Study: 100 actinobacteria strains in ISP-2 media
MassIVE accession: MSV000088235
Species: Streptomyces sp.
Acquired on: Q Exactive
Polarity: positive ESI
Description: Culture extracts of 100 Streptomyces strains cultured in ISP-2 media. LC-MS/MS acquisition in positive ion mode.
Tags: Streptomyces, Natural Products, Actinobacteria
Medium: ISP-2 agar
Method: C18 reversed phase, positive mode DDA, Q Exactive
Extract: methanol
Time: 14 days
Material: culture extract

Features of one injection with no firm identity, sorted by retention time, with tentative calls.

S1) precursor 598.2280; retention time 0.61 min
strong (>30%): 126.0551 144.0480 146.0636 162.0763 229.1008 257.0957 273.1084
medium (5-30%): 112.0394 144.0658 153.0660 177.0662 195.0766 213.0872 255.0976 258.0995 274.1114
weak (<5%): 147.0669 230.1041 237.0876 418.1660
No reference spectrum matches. Formula: undetermined. Fragments with one fitting formula: 153.0660 C7H9N2O2+, 144.0658 C6H10NO3+, 126.0551 C6H8NO2+, 112.0394 C5H6NO2+.

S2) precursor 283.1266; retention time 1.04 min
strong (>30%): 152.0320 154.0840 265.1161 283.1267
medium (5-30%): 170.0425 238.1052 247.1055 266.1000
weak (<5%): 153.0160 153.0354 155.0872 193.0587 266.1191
Assigned ions: 265.1161 C11H18N2NaO4+, 154.0840 C6H13NNaO2+, 152.0320 C5H7NNaO3+. [M+Na]+ of C11H20N2O5; a weak lead is gamma-Glutamylleucine, CC(C)CC(NC(=O)CCC(N)C(=O)O)C(=O)O or something close to it. Class: Carboxylic acids and derivatives.
Candidates for C11H20N2O5 [M+Na]+, with the chance of each: 15% gamma-Glutamylleucine, CC(C)CC(NC(=O)CCC(N)C(=O)O)C(=O)O; 5% gamma-Glu-Ile, CCC(C)C(NC(=O)CCC(N)C(=O)O)C(=O)O; 80% none of these

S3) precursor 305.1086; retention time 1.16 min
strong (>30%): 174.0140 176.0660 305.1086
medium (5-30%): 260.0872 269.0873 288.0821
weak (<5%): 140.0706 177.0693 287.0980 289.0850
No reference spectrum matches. Formula: undetermined. Mass differences fit NH3 to 288.0821, CH3NO to 260.0872, C5H7NO3 to 176.0660.

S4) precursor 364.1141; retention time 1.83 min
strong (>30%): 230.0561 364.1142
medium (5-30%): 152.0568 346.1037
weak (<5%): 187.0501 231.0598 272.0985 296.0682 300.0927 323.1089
Fragments: 346.1037 C16H16N3O6+, 230.0561 C11H8N3O3+. Likely 7,8-Didemethyl-8-hydroxy-5-deazariboflavin, O=c1nc2n(CC(O)C(O)C(O)CO)c3cc(O)ccc3cc-2c(=O)[nH]1 (C16H17N3O7, [M+H]+).
Candidates for C16H17N3O7 [M+H]+, with the chance of each: 80% 7,8-Didemethyl-8-hydroxy-5-deazariboflavin, O=c1nc2n(CC(O)C(O)C(O)CO)c3cc(O)ccc3cc-2c(=O)[nH]1; 20% none of these

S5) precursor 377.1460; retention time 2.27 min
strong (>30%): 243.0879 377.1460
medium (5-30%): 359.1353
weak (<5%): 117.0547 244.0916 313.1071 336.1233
Assigned ions: 359.1353 C17H19N4O5+, 243.0879 C12H11N4O2+. Likely Riboflavin, Cc1cc2nc3c(=O)[nH]c(=O)nc-3n(CC(O)C(O)C(O)CO)c2cc1C (C17H20N4O6, [M+H]+). Class: Pteridines and derivatives.
Candidates for C17H20N4O6 [M+H]+, with the chance of each: 90% Riboflavin, Cc1cc2nc3c(=O)[nH]c(=O)nc-3n(CC(O)C(O)C(O)CO)c2cc1C; 10% none of these

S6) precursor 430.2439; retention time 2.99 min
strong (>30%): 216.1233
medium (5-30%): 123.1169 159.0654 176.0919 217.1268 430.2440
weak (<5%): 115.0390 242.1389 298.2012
Likely COC(=O)CCC(=O)OCCN1C(C)(C)CC(OC(=O)CCC(=O)OC)CC1(C)C (C21H35NO8, [M+H]+). Class: Carboxylic acids and derivatives.
Candidates for C21H35NO8 [M+H]+, with the chance of each: 78% COC(=O)CCC(=O)OCCN1C(C)(C)CC(OC(=O)CCC(=O)OC)CC1(C)C; 22% none of these

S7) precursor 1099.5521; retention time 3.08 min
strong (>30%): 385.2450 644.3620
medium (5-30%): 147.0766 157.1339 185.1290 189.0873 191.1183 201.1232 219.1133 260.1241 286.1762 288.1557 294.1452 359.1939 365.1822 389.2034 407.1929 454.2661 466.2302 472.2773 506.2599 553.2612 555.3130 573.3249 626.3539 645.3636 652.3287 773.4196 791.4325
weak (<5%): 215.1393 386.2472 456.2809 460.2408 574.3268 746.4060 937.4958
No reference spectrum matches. Formula: undetermined. Fragments with one fitting formula: 157.1339 C8H17N2O+, 147.0766 C5H11N2O3+.

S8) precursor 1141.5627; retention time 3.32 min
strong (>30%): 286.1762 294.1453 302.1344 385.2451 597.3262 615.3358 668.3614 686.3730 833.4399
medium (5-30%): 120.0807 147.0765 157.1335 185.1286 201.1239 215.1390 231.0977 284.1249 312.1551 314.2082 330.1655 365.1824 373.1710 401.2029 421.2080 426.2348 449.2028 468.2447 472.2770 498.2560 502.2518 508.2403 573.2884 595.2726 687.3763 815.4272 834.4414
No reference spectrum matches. Formula: undetermined. Fragments with one fitting formula: 147.0765 C5H11N2O3+, 120.0807 C8H10N+.

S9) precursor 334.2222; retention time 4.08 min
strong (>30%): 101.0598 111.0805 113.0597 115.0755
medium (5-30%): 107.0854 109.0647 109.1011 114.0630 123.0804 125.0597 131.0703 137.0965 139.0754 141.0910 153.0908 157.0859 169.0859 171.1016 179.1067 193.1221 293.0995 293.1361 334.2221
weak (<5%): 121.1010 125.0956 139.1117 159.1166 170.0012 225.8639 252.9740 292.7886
Fragments: 169.0859 C9H13O3+, 137.0965 C9H13O+, 115.0755 C6H11O2+, 113.0597 C6H9O2+, 111.0805 C7H11O+, 101.0598 C5H9O2+. Likely formula C16H28O6 ([M+NH4]+, ion C16H32NO6+).

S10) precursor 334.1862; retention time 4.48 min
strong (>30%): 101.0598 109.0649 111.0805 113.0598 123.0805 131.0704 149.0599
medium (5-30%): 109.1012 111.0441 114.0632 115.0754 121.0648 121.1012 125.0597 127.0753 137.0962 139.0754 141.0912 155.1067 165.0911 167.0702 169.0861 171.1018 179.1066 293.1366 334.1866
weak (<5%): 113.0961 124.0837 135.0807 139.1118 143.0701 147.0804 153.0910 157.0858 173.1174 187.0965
Main product ions: 113.0598 C6H9O2+, 101.0598 C5H9O2+. Likely formula C15H24O7 ([M+NH4]+, ion C15H28NO7+).

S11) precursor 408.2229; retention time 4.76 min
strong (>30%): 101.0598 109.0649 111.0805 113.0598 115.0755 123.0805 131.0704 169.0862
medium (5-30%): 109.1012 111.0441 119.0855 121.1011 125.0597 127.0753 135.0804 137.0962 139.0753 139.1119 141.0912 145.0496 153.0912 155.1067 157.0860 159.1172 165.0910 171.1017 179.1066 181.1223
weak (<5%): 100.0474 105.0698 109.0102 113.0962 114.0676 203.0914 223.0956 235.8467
Fragments: 115.0755 C6H11O2+, 113.0598 C6H9O2+, 101.0598 C5H9O2+. Likely formula C18H30O9 ([M+NH4]+, ion C18H34NO9+).

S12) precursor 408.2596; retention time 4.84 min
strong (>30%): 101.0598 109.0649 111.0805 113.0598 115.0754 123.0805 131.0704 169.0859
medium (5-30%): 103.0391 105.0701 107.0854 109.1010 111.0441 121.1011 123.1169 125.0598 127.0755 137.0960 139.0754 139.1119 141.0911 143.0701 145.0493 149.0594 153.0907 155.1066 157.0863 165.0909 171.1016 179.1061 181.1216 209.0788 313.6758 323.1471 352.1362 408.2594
Fragments: 131.0704 C6H11O3+, 115.0754 C6H11O2+, 113.0598 C6H9O2+, 111.0805 C7H11O+, 109.0649 C7H9O+, 101.0598 C5H9O2+. Likely formula C19H34O8 ([M+NH4]+, ion C19H38NO8+).

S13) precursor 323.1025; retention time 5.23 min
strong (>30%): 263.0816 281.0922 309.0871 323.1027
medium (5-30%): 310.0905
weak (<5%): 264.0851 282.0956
Fragment formulas: 309.0871 C17H13N2O4+, 281.0922 C16H13N2O3+, 263.0816 C16H11N2O2+. [M+H]+ of C18H14N2O4; best candidate, uncertain: COC(=O)c1cc2c([nH]c3ccccc32)c(-c2ccc(CO)o2)n1.
Candidates for C18H14N2O4 [M+H]+, with the chance of each: 63% COC(=O)c1cc2c([nH]c3ccccc32)c(-c2ccc(CO)o2)n1; 37% none of these

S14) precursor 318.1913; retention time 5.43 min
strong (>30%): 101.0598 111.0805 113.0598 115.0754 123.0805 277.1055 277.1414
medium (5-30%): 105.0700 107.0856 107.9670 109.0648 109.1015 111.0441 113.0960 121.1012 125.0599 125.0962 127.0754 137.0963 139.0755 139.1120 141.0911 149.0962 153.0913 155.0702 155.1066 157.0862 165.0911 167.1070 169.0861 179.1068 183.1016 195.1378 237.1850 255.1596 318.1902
Fragment formulas: 115.0754 C6H11O2+, 113.0598 C6H9O2+, 101.0598 C5H9O2+. Likely formula C15H24O6 ([M+NH4]+, ion C15H28NO6+).

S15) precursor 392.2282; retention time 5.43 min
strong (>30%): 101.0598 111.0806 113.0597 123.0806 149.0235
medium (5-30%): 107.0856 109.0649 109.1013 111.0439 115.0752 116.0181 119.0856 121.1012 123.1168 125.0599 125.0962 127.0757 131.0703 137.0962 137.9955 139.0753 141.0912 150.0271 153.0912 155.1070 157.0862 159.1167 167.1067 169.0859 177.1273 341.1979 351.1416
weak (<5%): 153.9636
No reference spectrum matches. Formula: undetermined. Fragments with one fitting formula: 137.0962 C9H13O+, 131.0703 C6H11O3+, 111.0806 C7H11O+, 109.0649 C7H9O+, 101.0598 C5H9O2+.

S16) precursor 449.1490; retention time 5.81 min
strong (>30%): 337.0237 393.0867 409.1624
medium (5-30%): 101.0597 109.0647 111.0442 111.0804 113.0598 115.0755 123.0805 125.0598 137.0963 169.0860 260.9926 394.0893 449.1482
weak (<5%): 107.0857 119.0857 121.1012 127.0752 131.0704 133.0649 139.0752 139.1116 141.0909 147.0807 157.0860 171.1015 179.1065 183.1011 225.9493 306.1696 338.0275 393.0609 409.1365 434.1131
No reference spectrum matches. Formula: undetermined. Mass differences fit C4H8 to 393.0867. Fragments with one fitting formula: 137.0963 C9H13O+, 125.0598 C7H9O2+, 115.0755 C6H11O2+, 113.0598 C6H9O2+, 101.0597 C5H9O2+.
